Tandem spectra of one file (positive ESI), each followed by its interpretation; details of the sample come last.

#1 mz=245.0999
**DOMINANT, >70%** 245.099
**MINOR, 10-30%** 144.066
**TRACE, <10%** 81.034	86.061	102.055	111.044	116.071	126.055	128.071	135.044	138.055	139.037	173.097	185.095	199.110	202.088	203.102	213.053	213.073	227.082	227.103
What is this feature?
Tentative composition C9H18NaO6+. A better scan would help confirm this. tR 1.5 min.

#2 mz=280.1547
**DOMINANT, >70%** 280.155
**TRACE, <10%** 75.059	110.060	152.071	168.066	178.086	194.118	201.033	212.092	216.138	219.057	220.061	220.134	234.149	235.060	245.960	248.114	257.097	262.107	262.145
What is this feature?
Tentative composition C15H22NO4+. tR 1.5 min.

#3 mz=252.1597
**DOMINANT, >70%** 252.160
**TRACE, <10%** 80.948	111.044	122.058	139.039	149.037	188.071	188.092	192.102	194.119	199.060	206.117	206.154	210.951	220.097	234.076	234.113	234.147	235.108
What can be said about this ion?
Tentative composition C14H22NO3+. tR 1.5 min.

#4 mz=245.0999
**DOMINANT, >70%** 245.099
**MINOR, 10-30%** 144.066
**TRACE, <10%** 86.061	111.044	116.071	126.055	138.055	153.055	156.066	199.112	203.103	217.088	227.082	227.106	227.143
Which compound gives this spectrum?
Tentative composition C9H18NaO6+. A better scan would help confirm this. tR 1.6 min.

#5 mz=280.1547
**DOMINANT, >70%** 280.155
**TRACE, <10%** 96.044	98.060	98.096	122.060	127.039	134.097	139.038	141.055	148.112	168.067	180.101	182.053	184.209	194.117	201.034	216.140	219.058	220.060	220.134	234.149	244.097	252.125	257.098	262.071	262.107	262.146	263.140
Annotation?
The ion is C15H22NO4+. tR 1.6 min.

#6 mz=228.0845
**DOMINANT, >70%** 196.058 [C7H11NNaO4+]
**MAJOR, 30-70%** 228.084 [precursor]
**MINOR, 10-30%** 163.941	181.951
**TRACE, <10%** 91.956	105.935	114.972	123.946	128.951	146.962	169.087	182.118	186.956	210.149
What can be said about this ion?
Tentative composition C8H15NNaO5+. Estimated probability 0.59. tR 1.6 min.

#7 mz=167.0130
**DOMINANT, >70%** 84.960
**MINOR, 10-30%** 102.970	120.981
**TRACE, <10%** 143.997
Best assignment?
Likely inorganic or metal-containing ion. Estimated probability 0.80. tR 1.6 min.

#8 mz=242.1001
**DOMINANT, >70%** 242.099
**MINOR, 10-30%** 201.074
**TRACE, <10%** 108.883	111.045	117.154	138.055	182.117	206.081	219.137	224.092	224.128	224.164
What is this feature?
Tentative composition C9H17NNaO5+. A better scan would help confirm this. tR 1.6 min.

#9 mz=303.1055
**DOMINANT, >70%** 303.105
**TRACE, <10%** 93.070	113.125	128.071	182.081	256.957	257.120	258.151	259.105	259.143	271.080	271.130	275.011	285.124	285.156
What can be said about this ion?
Tentative composition C11H20NaO8+. A better scan would help confirm this. tR 1.7 min.

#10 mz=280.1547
**DOMINANT, >70%** 280.155 [precursor]
**TRACE, <10%** 111.044 [C6H7O2+]	124.039 [C6H6NO2+]	134.097 [C9H12N+]	148.113 [C10H14N+]	167.070 [C9H11O3+]	178.087 [C10H12NO2+]	182.118 [C10H16NO2+]	188.105	190.087 [C11H12NO2+]	194.118 [C11H16NO2+]	216.138 [C14H18NO+]	219.058	220.061	220.133 [C13H18NO2+]	221.244	234.075	234.113 [C13H16NO3+]	234.149 [C14H20NO2+]	262.071	262.145 [C15H20NO3+]	263.142
What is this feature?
Tentative composition C15H22NO4+. Estimated probability 0.58. tR 1.7 min.

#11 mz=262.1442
**DOMINANT, >70%** 262.145 [precursor]
**TRACE, <10%** 90.977	111.044 [C6H7O2+]	188.107 [C12H14NO+]	189.102	190.070	192.102 [C11H14NO2+]	202.086 [C12H12NO2+]	202.124 [C13H16NO+]	212.092	216.102 [C13H14NO2+]	216.139 [C14H18NO+]	218.117 [C13H16NO2+]	244.134 [C15H18NO2+]
Which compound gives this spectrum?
The ion is C15H20NO3+. Estimated probability 0.98. tR 1.7 min.
Chance of each structure for C15H19NO3 [M+H]+: O=C1C=C2C(CCN3C(=O)CC4CCCCC243)CO1, p=0.28 | CC1=C2CC34OC3(C)CC3NC34C(C)CC2OC1=O, p=0.07 | O=C1C=C2CCN3C(=O)CC4CCCCC43C2CO1, p=0.04 | Lepidamine, CC1CC(=O)C(N)=C2C(=O)C(=O)C3C(C3(C)C)C21C, p=0.04 | other, p=0.57

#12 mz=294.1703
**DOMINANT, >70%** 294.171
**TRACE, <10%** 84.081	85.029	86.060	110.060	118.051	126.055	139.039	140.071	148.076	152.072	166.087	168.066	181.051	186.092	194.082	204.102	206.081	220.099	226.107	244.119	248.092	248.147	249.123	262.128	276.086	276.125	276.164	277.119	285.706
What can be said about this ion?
Tentative composition C16H24NO4+. tR 1.7 min.

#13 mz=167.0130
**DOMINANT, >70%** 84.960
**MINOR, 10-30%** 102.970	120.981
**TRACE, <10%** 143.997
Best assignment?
Likely inorganic or metal-containing ion. Estimated probability 0.80. tR 1.7 min.

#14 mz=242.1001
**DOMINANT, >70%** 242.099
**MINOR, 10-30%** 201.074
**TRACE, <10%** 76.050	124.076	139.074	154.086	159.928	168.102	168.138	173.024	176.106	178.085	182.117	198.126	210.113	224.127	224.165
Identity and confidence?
Tentative composition C9H17NNaO5+. A better scan would help confirm this. tR 1.7 min.

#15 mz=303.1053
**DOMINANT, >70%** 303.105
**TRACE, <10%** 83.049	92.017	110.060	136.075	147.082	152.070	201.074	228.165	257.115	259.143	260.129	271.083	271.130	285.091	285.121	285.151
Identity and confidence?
The ion is C11H20NaO8+. A better scan would help confirm this. tR 1.8 min.

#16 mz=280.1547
**DOMINANT, >70%** 280.155 [precursor]
**TRACE, <10%** 96.081 [C6H10N+]	110.060 [C6H8NO+]	111.045 [C6H7O2+]	128.071 [C6H10NO2+]	134.097 [C9H12N+]	136.113 [C9H14N+]	178.087 [C10H12NO2+]	180.102 [C10H14NO2+]	182.118 [C10H16NO2+]	194.118 [C11H16NO2+]	206.081 [C11H12NO3+]	206.119 [C12H16NO2+]	216.066	216.138 [C14H18NO+]	219.057	220.061	220.096 [C12H14NO3+]	220.132	232.172	234.113 [C13H16NO3+]	234.149 [C14H20NO2+]	235.109	244.133 [C15H18NO2+]	262.110	262.145 [C15H20NO3+]	262.181	263.104
What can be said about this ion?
Tentative composition C15H22NO4+. Estimated probability 0.58. tR 1.8 min.

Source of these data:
Source given for the study: environmental samples
Instrument: Q Exactive
Preparation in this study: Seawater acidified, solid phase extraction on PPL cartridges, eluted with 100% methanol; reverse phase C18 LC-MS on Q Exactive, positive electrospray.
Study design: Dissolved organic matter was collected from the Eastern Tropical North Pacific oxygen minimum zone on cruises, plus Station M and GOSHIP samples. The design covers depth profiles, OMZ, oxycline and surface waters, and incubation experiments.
Sample metadata: material: dissolved organic matter from seawater (PPL extract); extract: solid phase extraction (PPL), methanol; method: C18 reverse phase, Q Exactive, positive ESI
Project: Lab ETNP 2017 and 2018
Repository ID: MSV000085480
